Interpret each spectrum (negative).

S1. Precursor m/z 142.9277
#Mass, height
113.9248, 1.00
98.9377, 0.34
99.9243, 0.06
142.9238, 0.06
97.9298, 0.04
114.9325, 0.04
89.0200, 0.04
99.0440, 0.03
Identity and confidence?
Likely inorganic or metal-containing ion. Eluted at 112 s. CE 21.5.

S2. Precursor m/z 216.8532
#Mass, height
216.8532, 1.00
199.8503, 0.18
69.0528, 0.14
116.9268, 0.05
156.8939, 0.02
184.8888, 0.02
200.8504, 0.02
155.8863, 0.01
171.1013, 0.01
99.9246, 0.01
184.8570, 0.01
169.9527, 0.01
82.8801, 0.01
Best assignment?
Likely inorganic or metal-containing ion. Eluted at 112 s. CE 21.5.

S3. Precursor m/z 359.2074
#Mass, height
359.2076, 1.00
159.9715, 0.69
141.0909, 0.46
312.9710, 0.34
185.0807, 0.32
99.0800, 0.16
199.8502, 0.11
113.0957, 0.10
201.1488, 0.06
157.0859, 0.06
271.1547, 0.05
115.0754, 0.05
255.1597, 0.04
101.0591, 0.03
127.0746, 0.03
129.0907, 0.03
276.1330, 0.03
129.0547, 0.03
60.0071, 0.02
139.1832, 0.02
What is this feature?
Best ion formula, uncertain: C18H31O7-. Eluted at 112 s. CE 21.5.

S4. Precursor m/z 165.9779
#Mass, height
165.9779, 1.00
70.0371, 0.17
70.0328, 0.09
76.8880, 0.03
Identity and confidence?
Likely inorganic or metal-containing ion. A better scan would help confirm this. Eluted at 112 s. CE 21.5.

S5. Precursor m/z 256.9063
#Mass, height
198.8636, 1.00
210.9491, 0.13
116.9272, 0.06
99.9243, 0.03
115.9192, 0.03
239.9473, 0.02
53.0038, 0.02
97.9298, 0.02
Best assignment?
Likely inorganic or metal-containing ion. A better scan would help confirm this. Eluted at 113 s. CE 21.5.

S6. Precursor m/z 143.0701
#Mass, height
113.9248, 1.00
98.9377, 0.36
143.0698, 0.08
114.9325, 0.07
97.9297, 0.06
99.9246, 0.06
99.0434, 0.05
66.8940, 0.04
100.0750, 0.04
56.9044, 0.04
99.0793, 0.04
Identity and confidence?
Likely inorganic or metal-containing ion. The spectrum may be mixed. Eluted at 113 s. CE 21.5.

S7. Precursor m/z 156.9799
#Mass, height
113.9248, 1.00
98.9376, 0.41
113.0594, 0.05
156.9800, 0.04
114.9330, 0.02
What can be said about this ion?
Likely inorganic or metal-containing ion. Eluted at 113 s. CE 21.5.

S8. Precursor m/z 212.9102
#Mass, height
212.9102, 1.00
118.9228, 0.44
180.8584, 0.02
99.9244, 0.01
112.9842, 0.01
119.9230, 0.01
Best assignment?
Likely inorganic or metal-containing ion. Eluted at 114 s. CE 21.5.

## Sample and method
Sample origin: Solanum lycopersicum
MS platform: Thermo Q Exactive Plus Orbitrap
Study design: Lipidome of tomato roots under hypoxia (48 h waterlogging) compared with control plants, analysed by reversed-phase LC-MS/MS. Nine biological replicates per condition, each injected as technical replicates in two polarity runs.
Method: C30 reversed phase, negative mode
Material: roots
Treatment: hypoxia (48 h waterlogging)
Extract: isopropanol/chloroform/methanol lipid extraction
Strain: Moneymaker
Study: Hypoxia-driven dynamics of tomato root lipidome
